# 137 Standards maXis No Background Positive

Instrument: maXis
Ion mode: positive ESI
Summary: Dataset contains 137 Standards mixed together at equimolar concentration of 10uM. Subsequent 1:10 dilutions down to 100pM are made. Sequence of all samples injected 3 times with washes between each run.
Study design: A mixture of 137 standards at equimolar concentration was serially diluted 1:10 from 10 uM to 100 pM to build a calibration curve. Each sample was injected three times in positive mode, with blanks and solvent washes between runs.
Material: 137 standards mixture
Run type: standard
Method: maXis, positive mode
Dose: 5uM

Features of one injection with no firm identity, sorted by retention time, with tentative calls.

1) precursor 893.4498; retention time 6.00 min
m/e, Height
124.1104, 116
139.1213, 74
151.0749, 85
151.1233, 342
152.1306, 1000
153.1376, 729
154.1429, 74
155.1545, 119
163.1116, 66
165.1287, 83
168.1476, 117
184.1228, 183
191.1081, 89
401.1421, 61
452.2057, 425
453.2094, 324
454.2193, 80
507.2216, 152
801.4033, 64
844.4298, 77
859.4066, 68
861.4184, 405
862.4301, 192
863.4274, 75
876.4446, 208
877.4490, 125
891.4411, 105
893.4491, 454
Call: Tentative composition C47H65N4O13+. Class: Naphthofurans. Estimated probability 0.58.
Ranked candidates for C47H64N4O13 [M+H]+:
  COC1C=COC2(C)Oc3c(C)c(O)c4c(O)c(c(C=NN5CCN(C6CCCC6)CC5)c(O)c4c3C2=O)NC(=O)C(CO)=CC=CC(C)C(O)C(C)C(O)C(C)C(OC(C)=O)C1C: 0.19
  COC1C=COC2(CO)Oc3c(C)c(O)c4c(O)c(c(C=NN5CCN(C6CCCC6)CC5)c(O)c4c3C2=O)NC(=O)C(C)=CC=CC(C)C(O)C(C)C(O)C(C)C(OC(C)=O)C1C: 0.07
  COC1C=COC2(C)Oc3c(C)c(O)c4c(O)c(c(C=NN5CCN(C6CCCC6)CC5)c(O)c4c3C2=O)NC(=O)C(C)=CC=CC(C)C(O)C(CO)C(O)C(C)C(OC(C)=O)C1C: 0.06
  COC1C=COC2(C)Oc3c(C)c(O)c4c(O)c(c(C=NN5CCN(C6CCCC6)CC5)c(O)c4c3C2=O)NC(=O)C(C)=CC=CC(CO)C(O)C(C)C(O)C(C)C(OC(C)=O)C1C: 0.03
  COC1C=COC2(C)Oc3c(C)c(O)c4c(O)c(c(C=NN5CCN(C6CCCC6)CC5)c(O)c4c3C2=O)NC(=O)C(C)=CC=CC(C)C(O)C(C)C(O)C(C)(O)C(OC(C)=O)C1C: 0.03
  none of these: 0.62
Peak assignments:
  893.4491 = C47H65N4O13+ precursor
  876.4446 = C47H64N4O12+•
  862.4301 = C46H62N4O12+•
  859.4066 = C46H59N4O12+ (CH6O lost)
  801.4033 = C44H57N4O10+ (C3H8O3 lost)
  163.1116 = C11H15O+
  155.1545 = C9H19N2+
  153.1376 = C9H17N2+
  151.1233 = C9H15N2+
  151.0749 = C9H11O2+

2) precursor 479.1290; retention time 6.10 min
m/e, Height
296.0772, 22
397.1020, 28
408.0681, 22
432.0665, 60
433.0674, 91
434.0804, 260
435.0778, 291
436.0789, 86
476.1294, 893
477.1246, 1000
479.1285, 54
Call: Reads as metal adduct ion. Estimated probability 0.57.

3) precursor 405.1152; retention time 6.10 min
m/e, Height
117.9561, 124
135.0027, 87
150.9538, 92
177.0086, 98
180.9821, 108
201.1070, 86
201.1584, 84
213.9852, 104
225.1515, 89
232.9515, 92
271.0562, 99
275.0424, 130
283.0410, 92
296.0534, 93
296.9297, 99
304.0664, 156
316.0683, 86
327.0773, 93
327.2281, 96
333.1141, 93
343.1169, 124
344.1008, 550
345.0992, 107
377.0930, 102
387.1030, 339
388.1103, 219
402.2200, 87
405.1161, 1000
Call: [M+H]+ of C19H15F3N4O3; best candidate, uncertain: Tosufloxacin, NC1CCN(c2nc3c(cc2F)c(=O)c(C(=O)O)cn3-c2ccc(F)cc2F)C1.

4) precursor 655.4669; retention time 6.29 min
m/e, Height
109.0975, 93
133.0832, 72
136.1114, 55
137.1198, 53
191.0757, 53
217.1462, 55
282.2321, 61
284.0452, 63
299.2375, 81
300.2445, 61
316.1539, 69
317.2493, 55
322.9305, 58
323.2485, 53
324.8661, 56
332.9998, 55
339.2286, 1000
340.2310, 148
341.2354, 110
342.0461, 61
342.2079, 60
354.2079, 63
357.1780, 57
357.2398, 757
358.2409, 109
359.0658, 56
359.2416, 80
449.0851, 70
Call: Tentatively pregnenolone, CC(=O)C1CCC2C3CC=C4CC(O)CCC4(C)C3CCC12C or a related isomer (C21H32O2, [2M+Na]+). Class: Steroids and steroid derivatives. Another ion of the same compound would help confirm this. Estimated probability 0.54.
Peak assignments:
  339.2286 = C21H32NaO2+
  299.2375 = C21H31O+

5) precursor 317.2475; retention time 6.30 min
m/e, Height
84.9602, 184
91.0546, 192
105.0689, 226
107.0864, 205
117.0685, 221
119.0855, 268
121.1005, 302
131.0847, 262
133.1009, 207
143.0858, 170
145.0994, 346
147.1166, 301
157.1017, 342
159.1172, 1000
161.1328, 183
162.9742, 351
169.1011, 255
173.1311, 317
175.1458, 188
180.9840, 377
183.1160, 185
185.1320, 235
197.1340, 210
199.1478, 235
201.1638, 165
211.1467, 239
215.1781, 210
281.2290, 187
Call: Tentatively pregnenolone, CC(=O)C1CCC2C3CC=C4CC(O)CCC4(C)C3CCC12C or a related isomer (C21H32O2, [M+H]+). Class: Steroids and steroid derivatives. Estimated probability 0.58.
Ranked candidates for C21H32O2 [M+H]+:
  pregnenolone, CC(=O)C1CCC2C3CC=C4CC(O)CCC4(C)C3CCC12C: 0.28
  CCC1CC(=O)C2(C)CCC3C(CC=C4CC(O)CCC43C)C12: 0.04
  CC=C1CCC2C3CC=C4CC(O)CC(O)C4(C)C3CCC12C: 0.03
  CC12CCC(O)CC1=CCC1C2CCC2(C)C1CCC21CCO1: 0.03
  none of these: 0.62
Peak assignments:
  215.1781 = C16H23+
  201.1638 = C15H21+
  199.1478 = C15H19+
  185.1320 = C14H17+
  173.1311 = C13H17+
  169.1011 = C13H13+
  161.1328 = C12H17+
  159.1172 = C12H15+
  157.1017 = C12H13+
  147.1166 = C11H15+
  143.0858 = C11H11+
  133.1009 = C10H13+
  131.0847 = C10H11+
  121.1005 = C9H13+
  119.0855 = C9H11+
  105.0689 = C8H9+
  91.0546 = C7H7+

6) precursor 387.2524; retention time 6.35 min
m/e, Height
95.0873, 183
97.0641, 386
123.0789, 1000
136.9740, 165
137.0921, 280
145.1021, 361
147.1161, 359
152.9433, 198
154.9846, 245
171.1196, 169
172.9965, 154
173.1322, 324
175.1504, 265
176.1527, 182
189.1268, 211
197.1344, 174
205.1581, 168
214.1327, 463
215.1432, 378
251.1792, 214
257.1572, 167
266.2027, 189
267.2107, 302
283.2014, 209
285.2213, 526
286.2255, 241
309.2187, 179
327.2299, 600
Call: Ion formula C24H35O4+; adduct and structure open.

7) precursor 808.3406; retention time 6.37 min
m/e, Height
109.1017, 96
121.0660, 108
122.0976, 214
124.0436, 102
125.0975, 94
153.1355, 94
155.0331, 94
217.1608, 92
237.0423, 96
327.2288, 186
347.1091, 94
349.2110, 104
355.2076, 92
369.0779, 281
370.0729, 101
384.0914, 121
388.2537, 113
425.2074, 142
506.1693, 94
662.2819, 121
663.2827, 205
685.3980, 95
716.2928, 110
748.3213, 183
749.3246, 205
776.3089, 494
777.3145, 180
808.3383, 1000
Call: Ion formula C43H51N3NaO11+; adduct and structure open. Estimated probability 1.00.
Peak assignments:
  808.3383 = C43H51N3NaO11+ precursor
  662.2819 = C37H41N3NaO7+
  370.0729 = C13H17NNaO10+
  369.0779 = C14H18NaO10+
  155.0331 = C7H7O4+
  153.1355 = C7H18N2Na+
  109.1017 = C8H13+

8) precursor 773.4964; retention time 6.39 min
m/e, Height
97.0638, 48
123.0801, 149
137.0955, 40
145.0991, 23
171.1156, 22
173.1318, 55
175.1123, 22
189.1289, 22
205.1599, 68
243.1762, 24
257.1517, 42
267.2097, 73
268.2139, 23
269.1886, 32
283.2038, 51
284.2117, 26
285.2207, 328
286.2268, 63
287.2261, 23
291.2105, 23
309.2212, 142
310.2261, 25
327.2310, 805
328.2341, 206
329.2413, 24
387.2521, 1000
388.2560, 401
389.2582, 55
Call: Tentatively Medroxyprogesterone acetate, CC(=O)OC1(C(C)=O)CCC2C3CC(C)C4=CC(=O)CCC4(C)C3CCC21C or a related isomer (C24H34O4, [2M+H]+). Another ion of the same compound would help confirm this. Estimated probability 0.67.
Peak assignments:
  387.2521 = C24H35O4+
  327.2310 = C22H31O2+
  309.2212 = C22H29O+
  285.2207 = C20H29O+
  283.2038 = C20H27O+
  267.2097 = C20H27+
  257.1517 = C17H21O2+
  173.1318 = C13H17+
  137.0955 = C9H13O+
  123.0801 = C8H11O+
  97.0638 = C6H9O+

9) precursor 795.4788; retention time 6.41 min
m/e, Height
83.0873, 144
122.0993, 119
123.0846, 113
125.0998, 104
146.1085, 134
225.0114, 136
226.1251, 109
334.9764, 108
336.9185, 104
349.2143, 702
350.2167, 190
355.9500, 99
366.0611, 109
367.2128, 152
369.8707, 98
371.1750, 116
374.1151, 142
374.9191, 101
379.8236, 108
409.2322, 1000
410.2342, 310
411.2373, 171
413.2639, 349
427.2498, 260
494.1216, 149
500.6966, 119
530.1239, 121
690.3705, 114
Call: Ion formula C48H68NaO8+; adduct and structure open. This scan alone may not settle the call. Estimated probability 0.93.
Peak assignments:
  427.2498 = C26H35O5+
  413.2639 = C24H38NaO4+
  409.2322 = C24H34NaO4+
  374.1151 = C23H18O5+•
  367.2128 = C20H31O6+
  146.1085 = C11H14+•

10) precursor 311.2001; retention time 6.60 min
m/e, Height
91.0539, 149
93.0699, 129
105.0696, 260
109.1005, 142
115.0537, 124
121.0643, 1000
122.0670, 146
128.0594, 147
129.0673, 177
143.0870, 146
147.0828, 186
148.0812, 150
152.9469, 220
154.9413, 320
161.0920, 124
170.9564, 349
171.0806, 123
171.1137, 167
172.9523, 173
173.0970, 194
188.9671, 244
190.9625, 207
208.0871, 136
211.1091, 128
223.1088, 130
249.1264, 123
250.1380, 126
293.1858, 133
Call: C21H27O2+; most likely C21H26O2 as [M+H]+. No structure assigned. Much of the strong signal is not assigned to this ion.

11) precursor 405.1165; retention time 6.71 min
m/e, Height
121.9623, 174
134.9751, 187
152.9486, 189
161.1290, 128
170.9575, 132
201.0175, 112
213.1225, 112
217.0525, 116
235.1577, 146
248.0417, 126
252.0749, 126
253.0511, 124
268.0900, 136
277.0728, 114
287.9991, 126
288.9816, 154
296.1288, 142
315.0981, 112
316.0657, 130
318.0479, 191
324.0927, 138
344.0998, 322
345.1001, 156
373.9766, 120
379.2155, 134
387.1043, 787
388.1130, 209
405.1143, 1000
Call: [M+H]+ of C19H15F3N4O3; best candidate, uncertain: Tosufloxacin, NC1CCN(c2nc3c(cc2F)c(=O)c(C(=O)O)cn3-c2ccc(F)cc2F)C1. Class: Diazanaphthalenes. Estimated probability 0.56.
Ranked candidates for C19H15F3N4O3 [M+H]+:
  Tosufloxacin, NC1CCN(c2nc3c(cc2F)c(=O)c(C(=O)O)cn3-c2ccc(F)cc2F)C1: 0.56
  none of these: 0.44
Peak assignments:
  405.1143 = C19H16F3N4O3+ precursor
  388.1130 = C19H15F3N4O2+•
  387.1043 = C19H14F3N4O2+ (H2O lost)
  344.0998 = C18H13F3N3O+ (CH3NO2 lost)
  324.0927 = C18H12F2N3O+ (CH4FNO2 lost)
  318.0479 = C15H7F3N3O2+ (C4H9NO lost)
  316.0657 = C19H8F2N3+ (H8FNO3 lost)
  248.0417 = C12H5F3N3+

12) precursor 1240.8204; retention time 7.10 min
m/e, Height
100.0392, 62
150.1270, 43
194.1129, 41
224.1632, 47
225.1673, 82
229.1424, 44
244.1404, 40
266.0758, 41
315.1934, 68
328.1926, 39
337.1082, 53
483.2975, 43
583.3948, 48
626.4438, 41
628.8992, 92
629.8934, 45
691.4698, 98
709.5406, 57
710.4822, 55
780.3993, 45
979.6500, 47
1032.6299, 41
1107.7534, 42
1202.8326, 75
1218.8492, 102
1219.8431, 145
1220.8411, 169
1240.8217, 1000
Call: Tentative composition C62H111N11NaO13+.

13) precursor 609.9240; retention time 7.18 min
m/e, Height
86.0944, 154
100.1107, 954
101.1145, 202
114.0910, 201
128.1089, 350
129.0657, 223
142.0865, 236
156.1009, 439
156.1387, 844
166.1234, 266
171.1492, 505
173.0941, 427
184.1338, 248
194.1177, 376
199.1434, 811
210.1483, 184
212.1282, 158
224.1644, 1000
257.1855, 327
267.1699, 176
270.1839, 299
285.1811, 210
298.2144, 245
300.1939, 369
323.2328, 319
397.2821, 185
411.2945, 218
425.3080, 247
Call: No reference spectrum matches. No formula scored well. Small ions: 166.1234 C10H16NO+, 156.1387 C9H18NO+, 142.0865 C7H12NO2+.

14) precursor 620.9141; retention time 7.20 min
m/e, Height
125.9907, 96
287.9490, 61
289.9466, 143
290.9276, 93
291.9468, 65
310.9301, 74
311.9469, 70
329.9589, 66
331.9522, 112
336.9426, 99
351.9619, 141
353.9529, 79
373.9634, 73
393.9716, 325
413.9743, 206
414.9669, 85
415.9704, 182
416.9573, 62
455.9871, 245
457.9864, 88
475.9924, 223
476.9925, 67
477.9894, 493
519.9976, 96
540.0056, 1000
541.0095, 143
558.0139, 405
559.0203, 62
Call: Reads as inorganic or metal-containing ion. Estimated probability 0.80.

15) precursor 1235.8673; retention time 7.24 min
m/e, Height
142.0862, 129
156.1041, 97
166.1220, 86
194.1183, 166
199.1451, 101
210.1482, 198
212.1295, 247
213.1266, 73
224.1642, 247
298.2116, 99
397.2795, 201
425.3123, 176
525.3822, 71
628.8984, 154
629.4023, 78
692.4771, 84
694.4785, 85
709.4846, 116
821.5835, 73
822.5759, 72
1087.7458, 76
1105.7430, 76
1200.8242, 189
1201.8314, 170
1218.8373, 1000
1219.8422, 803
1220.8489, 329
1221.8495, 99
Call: C62H115N12O13+; most likely C62H111N11O13 as [M+NH4]+. No structure assigned. Class: Peptidomimetics. Estimated probability 0.99.
Ranked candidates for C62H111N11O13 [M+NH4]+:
  Cyclosporin C, CC=CCC(C)C(O)C1C(=O)NC(C(C)O)C(=O)N(C)CC(=O)N(C)C(CC(C)C)C(=O)NC(C(C)C)C(=O)N(C)C(CC(C)C)C(=O)NC(C)C(=O)NC(C)C(=O)N(C)C(CC(C)C)C(=O)N(C)C(CC(C)C)C(=O)N(C)C(C(C)C)C(=O)N1C: 0.30
  [8'-Hydroxy-MeBmt]1-CsA, CCC1NC(=O)C(C(O)C(C)CC=CCO)N(C)C(=O)C(C(C)C)N(C)C(=O)C(CC(C)C)N(C)C(=O)C(CC(C)C)N(C)C(=O)C(C)NC(=O)C(C)NC(=O)C(CC(C)C)N(C)C(=O)C(C(C)C)NC(=O)C(CC(C)C)N(C)C(=O)CN(C)C1=O: 0.17
  CC=CCC(C)C(O)C1C(=O)NC(CC)C(=O)N(C)CC(=O)N(C)C(CC(C)C)C(=O)NC(C(C)C)C(=O)N(C)C(CC(C)C)C(=O)NC(C)C(=O)NC(C)C(=O)N(C)C(CC(C)C)C(=O)N(C)C(CC(C)C)C(=O)N(C)C(O)(C(C)C)C(=O)N1C: 0.05
  CC=CCC(C)C(O)C1C(=O)NC(CC)C(=O)N(C)CC(=O)N(C)C(CC(C)C)C(=O)NC(C(C)C)C(=O)N(C)C(CC(C)C)C(=O)NC(C)C(=O)NC(C)C(=O)N(C)C(CC(C)C)C(=O)N(C)C(CC(C)(C)O)C(=O)N(C)C(C(C)C)C(=O)N1C: 0.03
  CC=CCC(C)C(O)C1C(=O)NC(CC)C(=O)N(C)C(CO)C(=O)N(C)C(C(C)C)C(=O)NC(C(C)C)C(=O)N(C)C(CC(C)C)C(=O)NC(C)C(=O)NC(C)C(=O)N(C)C(CC(C)C)C(=O)N(C)C(CC(C)C)C(=O)N(C)C(C(C)C)C(=O)N1C: 0.03
  none of these: 0.42
Peak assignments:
  1220.8489 = C61H112N12O13+•
  1219.8422 = C61H111N12O13+ (CH4 lost)
  1218.8373 = C62H112N11O13+ (NH3 lost)
  1201.8314 = C61H109N12O12+ (CH6O lost)
  1200.8242 = C62H110N11O12+ (H2O + NH3 lost)
  1105.7430 = C57H101N8O13+
  298.2116 = C15H28N3O3+
  224.1642 = C13H22NO2+
  213.1266 = C15H17O+
  212.1295 = C14H16N2+•
  210.1482 = C12H20NO2+
  194.1183 = C11H16NO2+
  166.1220 = C10H16NO+
  142.0862 = C7H12NO2+

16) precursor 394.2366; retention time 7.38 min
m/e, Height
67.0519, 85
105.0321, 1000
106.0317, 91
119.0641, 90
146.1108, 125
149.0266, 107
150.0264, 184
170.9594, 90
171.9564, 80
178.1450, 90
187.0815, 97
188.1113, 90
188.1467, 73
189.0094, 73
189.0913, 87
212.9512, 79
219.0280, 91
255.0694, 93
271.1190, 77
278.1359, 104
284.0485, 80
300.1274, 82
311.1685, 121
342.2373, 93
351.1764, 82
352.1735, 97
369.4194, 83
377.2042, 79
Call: Tentative composition C25H32NO3+.

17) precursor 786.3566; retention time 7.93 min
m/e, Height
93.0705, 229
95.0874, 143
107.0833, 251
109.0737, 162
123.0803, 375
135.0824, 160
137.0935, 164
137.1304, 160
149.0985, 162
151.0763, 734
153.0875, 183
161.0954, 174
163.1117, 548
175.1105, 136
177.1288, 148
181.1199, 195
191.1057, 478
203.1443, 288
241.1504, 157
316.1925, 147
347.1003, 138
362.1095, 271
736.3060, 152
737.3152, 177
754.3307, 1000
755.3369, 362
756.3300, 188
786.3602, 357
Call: Likely Rifaximin, COC1C=COC2(C)Oc3c(C)c(O)c4c(O)c(c5c(nc6cc(C)ccn65)c4c3C2=O)NC(=O)C(C)=CC=CC(C)C(O)C(C)C(O)C(C)C(OC(C)=O)C1C (C43H51N3O11, [M+H]+). Estimated probability 0.74.
Ranked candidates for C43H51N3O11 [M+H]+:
  Rifaximin, COC1C=COC2(C)Oc3c(C)c(O)c4c(O)c(c5c(nc6cc(C)ccn65)c4c3C2=O)NC(=O)C(C)=CC=CC(C)C(O)C(C)C(O)C(C)C(OC(C)=O)C1C: 0.74
  COC1C=COC2(C)Oc3c(C)c(O)c4c(c3C2=O)C(N)=C(Nc2ccccc2)C(=NC(=O)C(C)=CC=CC(C)C(O)C(C)C(O)C(C)C(OC(C)=O)C1C)C4=O: 0.08
  CCc1ccn2c(c1)nc1c3c4c5cc(O)c3c(O)c(c12)NC(=O)C(C)=CC=CC(C)C(O)C(C)C(O)C(C)C(OC(C)=O)C(C)C(OC)C=COC(C)(O5)C4=O: 0.03
  none of these: 0.15
Peak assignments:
  786.3602 = C43H52N3O11+ precursor
  754.3307 = C42H48N3O10+ (CH4O lost)
  362.1095 = C14H20NO10+
  347.1003 = C20H15N2O4+
  316.1925 = C22H24N2+•
  191.1057 = C12H15O2+
  181.1199 = C9H15N3O+•
  175.1105 = C12H15O+
  163.1117 = C11H15O+
  161.0954 = C11H13O+
  153.0875 = C4H13N2O4+
  123.0803 = C8H11O+
  93.0705 = C7H9+

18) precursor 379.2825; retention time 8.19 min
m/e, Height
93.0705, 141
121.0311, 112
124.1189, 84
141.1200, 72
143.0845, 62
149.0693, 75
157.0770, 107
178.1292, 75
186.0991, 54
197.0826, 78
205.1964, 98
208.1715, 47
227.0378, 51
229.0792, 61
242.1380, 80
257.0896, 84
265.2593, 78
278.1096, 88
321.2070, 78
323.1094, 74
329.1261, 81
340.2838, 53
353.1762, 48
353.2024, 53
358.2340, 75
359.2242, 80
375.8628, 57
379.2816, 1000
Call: Ion formula C21H40NaO4+; adduct and structure open. Another ion of the same compound would help confirm this.

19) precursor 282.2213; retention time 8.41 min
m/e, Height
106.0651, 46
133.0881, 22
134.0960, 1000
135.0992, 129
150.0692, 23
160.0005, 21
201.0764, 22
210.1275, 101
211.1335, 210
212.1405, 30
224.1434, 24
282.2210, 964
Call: Tentatively DBDPA, CC(C)(C)c1ccc(Nc2ccc(C(C)(C)C)cc2)cc1 or a related isomer (C20H27N, [M+H]+). This scan alone may not settle the call. Estimated probability 0.54.
Ranked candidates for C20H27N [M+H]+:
  DBDPA, CC(C)(C)c1ccc(Nc2ccc(C(C)(C)C)cc2)cc1: 0.35
  N-phenyl-4-(2,4,4-trimethylpentan-2-yl)aniline, CC(C)(C)CC(C)(C)c1ccc(Nc2ccccc2)cc1: 0.16
  none of these: 0.49
Peak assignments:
  282.2210 = C20H28N+ precursor
  210.1275 = C15H16N+ (C5H12 lost)
  134.0960 = C9H12N+
  106.0651 = C7H8N+
